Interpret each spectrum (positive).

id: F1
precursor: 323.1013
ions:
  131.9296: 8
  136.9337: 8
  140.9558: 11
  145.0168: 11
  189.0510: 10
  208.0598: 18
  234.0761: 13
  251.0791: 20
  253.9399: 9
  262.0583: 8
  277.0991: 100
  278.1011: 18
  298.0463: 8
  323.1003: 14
Tentative composition C18H15N2O4+. This scan alone may not settle the call. Eluted at 132 s.

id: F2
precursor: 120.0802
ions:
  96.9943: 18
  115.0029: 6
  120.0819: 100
Tentative composition C8H10N+. Eluted at 55 s.

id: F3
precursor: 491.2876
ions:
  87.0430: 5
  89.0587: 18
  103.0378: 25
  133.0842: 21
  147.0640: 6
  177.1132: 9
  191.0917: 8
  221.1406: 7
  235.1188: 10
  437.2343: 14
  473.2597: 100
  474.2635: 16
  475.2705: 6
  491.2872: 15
Low-mass fragments fit 103.0378 C4H7O3+, 89.0587 C4H9O2+, 87.0430 C4H7O2+. Eluted at 174 s.

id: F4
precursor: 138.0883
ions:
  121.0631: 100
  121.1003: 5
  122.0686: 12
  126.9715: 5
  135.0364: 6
Tentative composition C6H13NNaO+. Another ion of the same compound would help confirm this. Estimated probability 0.78. Eluted at 37 s.
Fragment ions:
- 121.0631: C6H10NaO+ (NH3 lost)

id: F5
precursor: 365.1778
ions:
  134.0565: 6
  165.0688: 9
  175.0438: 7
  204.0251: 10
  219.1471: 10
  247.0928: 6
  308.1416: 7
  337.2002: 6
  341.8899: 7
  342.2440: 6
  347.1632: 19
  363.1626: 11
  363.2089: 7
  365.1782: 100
Tentative composition C21H22FN4O+. This scan alone may not settle the call. Eluted at 145 s.

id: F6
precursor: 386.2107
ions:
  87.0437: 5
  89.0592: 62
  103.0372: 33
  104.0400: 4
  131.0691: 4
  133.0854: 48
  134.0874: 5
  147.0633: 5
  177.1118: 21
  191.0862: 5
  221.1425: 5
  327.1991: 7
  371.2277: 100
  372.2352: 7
Low-mass fragments fit 89.0592 C4H9O2+, 87.0437 C4H7O2+. Eluted at 161 s.

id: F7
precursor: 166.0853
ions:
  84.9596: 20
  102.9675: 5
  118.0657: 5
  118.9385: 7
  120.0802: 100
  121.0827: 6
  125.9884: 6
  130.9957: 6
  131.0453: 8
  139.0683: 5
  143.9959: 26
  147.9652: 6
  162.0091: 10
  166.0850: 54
[M+H]+ of C9H11NO2, probably Phenylalanine, NC(Cc1ccccc1)C(=O)O. Likely class: Carboxylic acids and derivatives. This scan alone may not settle the call. Estimated probability 0.86. Eluted at 54 s.
Possible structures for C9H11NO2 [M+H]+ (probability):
- Phenylalanine, NC(Cc1ccccc1)C(=O)O: 0.86
- not listed: 0.14
Fragment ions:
- 118.0657: C8H8N+ (CH4O2 lost)
- 120.0802: C8H10N+ phenylalanine immonium
- 166.0850: C9H12NO2+ (precursor)

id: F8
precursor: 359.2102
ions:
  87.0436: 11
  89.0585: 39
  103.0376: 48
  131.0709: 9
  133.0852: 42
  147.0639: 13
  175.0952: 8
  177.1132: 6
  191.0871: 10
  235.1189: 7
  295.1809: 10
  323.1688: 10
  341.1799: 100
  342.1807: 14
Reads as magnesium adduct ion (MgC17H35O4S+). Estimated probability 0.81. Eluted at 153 s.

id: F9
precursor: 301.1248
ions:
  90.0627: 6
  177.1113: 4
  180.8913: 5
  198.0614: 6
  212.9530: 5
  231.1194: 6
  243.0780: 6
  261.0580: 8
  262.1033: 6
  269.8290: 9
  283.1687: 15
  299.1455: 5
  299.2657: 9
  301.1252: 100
Tentative composition C12H22NaO7+. Another ion of the same compound would help confirm this. Eluted at 157 s.

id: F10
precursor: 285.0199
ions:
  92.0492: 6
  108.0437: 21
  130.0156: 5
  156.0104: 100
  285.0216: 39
[M+H]+ of C10H9ClN4O2S, probably Sulfachloropyridazine, Nc1ccc(S(=O)(=O)Nc2ccc(Cl)nn2)cc1. Likely class: Benzene and substituted derivatives. Estimated probability 0.88. Eluted at 178 s.
Possible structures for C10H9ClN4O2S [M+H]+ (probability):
- Sulfachloropyridazine, Nc1ccc(S(=O)(=O)Nc2ccc(Cl)nn2)cc1: 0.88
- Sulfaclozine, Nc1ccc(S(=O)(=O)Nc2cncc(Cl)n2)cc1: 0.04
- not listed: 0.08
Fragment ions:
- 92.0492: C6H6N+ (piece *c1ccc(N)cc1)
- 108.0437: C6H6NO+ (C4H4ClN3OS lost)
- 130.0156: C4H5ClN3+ (piece *Nc1ccc(Cl)nn1)
- 156.0104: C6H6NO2S+ (piece *S(=O)(=O)c1ccc(N)cc1)
- 285.0216: C10H10ClN4O2S+ (precursor)

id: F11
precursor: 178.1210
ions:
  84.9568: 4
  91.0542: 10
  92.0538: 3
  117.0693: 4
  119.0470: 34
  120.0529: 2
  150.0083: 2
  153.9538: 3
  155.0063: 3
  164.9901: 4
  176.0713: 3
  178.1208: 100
Precursor loses C3H9N to 119.0470. Low-mass fragments fit 117.0693 C9H9+, 91.0542 C7H7+. Eluted at 122 s.

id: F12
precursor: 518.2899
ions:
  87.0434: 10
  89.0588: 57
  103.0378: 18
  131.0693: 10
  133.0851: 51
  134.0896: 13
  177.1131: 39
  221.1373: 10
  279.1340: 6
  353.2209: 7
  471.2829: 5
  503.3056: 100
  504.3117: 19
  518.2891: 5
Low-mass fragments fit 103.0378 C4H7O3+, 89.0588 C4H9O2+, 87.0434 C4H7O2+. Eluted at 180 s.

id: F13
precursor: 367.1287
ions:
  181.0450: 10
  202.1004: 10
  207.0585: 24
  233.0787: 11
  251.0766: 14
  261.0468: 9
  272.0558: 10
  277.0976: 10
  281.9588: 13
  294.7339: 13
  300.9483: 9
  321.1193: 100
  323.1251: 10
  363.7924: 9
Tentative composition C20H19N2O5+. This scan alone may not settle the call. Eluted at 142 s.

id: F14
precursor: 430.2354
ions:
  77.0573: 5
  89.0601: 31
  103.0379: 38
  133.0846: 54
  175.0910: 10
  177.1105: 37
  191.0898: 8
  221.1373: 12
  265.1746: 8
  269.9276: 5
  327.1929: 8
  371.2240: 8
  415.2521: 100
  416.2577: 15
Low-mass fragments fit 103.0379 C4H7O3+, 89.0601 C4H9O2+. Eluted at 168 s.

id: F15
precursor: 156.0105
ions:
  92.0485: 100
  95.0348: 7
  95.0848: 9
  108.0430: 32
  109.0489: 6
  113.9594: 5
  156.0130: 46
Tentatively Sulfanilic acid, Nc1ccc(S(=O)(=O)O)cc1 (C6H7NO3S, [M+H-H2O]+). This scan alone may not settle the call. Estimated probability 0.62. Eluted at 163 s.
Possible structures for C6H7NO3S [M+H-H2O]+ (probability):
- Sulfanilic acid, Nc1ccc(S(=O)(=O)O)cc1: 0.62
- Aniline-2-sulfonic acid, Nc1ccccc1S(=O)(=O)O: 0.03
- not listed: 0.35
Fragment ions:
- 92.0485: C6H6N+ (O2S lost)

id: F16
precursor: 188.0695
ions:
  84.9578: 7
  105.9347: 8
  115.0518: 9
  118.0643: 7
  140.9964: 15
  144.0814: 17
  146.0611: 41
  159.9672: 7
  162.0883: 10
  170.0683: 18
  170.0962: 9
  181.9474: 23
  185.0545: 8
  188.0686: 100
Low-mass fragments fit 144.0814 C10H10N+, 118.0643 C8H8N+. Eluted at 125 s.

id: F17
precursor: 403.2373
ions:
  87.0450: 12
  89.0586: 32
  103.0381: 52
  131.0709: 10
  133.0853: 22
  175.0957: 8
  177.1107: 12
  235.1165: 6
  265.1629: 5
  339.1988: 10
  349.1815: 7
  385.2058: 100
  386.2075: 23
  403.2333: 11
Reads as magnesium adduct ion (MgC14H36N4O6Na+). Estimated probability 0.73. Eluted at 161 s.

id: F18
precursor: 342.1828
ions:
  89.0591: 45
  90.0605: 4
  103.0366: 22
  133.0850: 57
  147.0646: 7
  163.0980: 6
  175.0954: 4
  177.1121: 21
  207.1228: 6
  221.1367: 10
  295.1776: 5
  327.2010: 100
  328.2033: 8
Reads as magnesium adduct ion (MgC18H28N3S+). Estimated probability 0.64. Eluted at 153 s.

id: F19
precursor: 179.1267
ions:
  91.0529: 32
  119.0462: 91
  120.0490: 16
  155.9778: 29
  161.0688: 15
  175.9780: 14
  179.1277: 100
Tentative composition C11H16NO+. What was isolated is the M+1 isotope of that ion. Eluted at 121 s.

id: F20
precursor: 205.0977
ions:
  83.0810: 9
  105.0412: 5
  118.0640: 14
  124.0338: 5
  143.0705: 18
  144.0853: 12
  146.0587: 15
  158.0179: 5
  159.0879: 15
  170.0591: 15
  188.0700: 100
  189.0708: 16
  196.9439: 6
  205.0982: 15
[M+H]+ of C11H12N2O2, probably Tryptophan, NC(Cc1c[nH]c2ccccc12)C(=O)O. This scan alone may not settle the call. Estimated probability 0.71. Eluted at 126 s.
Possible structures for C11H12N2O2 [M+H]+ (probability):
- Tryptophan, NC(Cc1c[nH]c2ccccc12)C(=O)O: 0.71
- not listed: 0.29
Fragment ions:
- 118.0640: C8H8N+ (piece *c1c[nH]c2ccccc12)
- 146.0587: C9H8NO+ (C2H5NO lost)
- 170.0591: C11H8NO+ (H2O + NH3 lost)
- 188.0700: C11H10NO2+ (NH3 lost)
- 205.0982: C11H13N2O2+ (precursor)

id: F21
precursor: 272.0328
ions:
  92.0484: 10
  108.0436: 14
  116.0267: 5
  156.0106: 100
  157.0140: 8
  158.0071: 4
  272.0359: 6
Tentative formulas, best first: C9H10N3O5S+, score 0.52. Top candidate: [M+H]+ of C9H9N3O5S. Under C9H10N3O5S+: assigned ions: 158.0071 C5H4NO5+, 156.0106 C6H6NO2S+, 116.0267 C3H6N3S+, 108.0436 C6H6NO+, 92.0484 C6H6N+. Eluted at 164 s.

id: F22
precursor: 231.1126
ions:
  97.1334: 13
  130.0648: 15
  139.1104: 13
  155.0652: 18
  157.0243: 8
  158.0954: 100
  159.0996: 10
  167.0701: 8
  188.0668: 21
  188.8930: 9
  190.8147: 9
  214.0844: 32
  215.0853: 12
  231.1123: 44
Tentatively Tetrahydroharman-3-carboxylic acid, CC1NC(C(=O)O)Cc2c1[nH]c1ccccc21 (C13H14N2O2, [M+H]+). Eluted at 149 s.

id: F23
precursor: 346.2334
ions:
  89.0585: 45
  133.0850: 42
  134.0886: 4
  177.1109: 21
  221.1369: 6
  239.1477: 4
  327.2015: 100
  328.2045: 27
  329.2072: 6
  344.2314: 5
Tentatively heptaethylene glycol, OCCOCCOCCOCCOCCOCCOCCO (C14H30O8, [M+NH4]+). What was isolated is the M+2 isotope of that ion. Estimated probability 0.52. Eluted at 151 s.

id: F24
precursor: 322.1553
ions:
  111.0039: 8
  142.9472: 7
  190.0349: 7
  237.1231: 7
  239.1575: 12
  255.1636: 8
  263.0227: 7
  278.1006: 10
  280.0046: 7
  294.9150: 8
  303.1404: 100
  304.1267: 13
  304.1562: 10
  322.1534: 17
Tentative composition C19H20N3O2+. This scan alone may not settle the call. Eluted at 138 s.

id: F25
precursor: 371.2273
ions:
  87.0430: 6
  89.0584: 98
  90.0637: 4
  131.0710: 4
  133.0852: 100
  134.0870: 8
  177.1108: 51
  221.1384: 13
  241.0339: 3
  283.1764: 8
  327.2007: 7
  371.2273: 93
Composition C16H35O9+; not identified further. This scan alone may not settle the call. Estimated probability 0.95. Eluted at 160 s.
Fragment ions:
- 87.0430: C4H7O2+
- 131.0710: C6H11O3+
- 133.0852: C6H13O3+
- 177.1108: C8H17O4+ (C8H18O5 lost)
- 221.1384: C10H21O5+ (C6H14O4 lost)
- 327.2007: C14H31O8+ (C2H4O lost)
- 371.2273: C16H35O9+ (precursor)

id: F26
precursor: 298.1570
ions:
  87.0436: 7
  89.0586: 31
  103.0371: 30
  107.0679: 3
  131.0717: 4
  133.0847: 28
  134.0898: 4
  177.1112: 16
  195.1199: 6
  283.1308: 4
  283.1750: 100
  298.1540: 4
Low-mass fragments fit 89.0586 C4H9O2+, 87.0436 C4H7O2+. Eluted at 143 s.

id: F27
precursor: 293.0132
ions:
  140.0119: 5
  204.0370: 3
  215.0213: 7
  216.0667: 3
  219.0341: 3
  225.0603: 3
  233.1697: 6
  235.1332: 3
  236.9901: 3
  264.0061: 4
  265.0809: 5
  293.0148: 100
Tentative composition C9H10N4NaO2S2+. Another ion of the same compound would help confirm this. Eluted at 162 s.

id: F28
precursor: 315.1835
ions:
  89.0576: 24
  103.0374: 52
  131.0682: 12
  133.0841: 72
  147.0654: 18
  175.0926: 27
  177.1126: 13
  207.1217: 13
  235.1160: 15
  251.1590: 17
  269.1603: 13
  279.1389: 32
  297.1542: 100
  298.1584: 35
Reads as magnesium adduct ion (MgC15H31O3S+). Estimated probability 0.50. Eluted at 145 s.

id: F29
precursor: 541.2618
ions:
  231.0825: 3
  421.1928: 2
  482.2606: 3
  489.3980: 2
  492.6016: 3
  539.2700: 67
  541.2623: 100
Tentative composition C22H46KO12+. This scan alone may not settle the call. Eluted at 178 s.

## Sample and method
Species: Homo sapiens
Acquired on: maXis
Study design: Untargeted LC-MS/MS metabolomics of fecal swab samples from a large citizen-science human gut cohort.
Clinical group: unhealthy (not otherwise specified)
Material: feces
Extract: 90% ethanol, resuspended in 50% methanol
Project: AmericanGut3K dataset
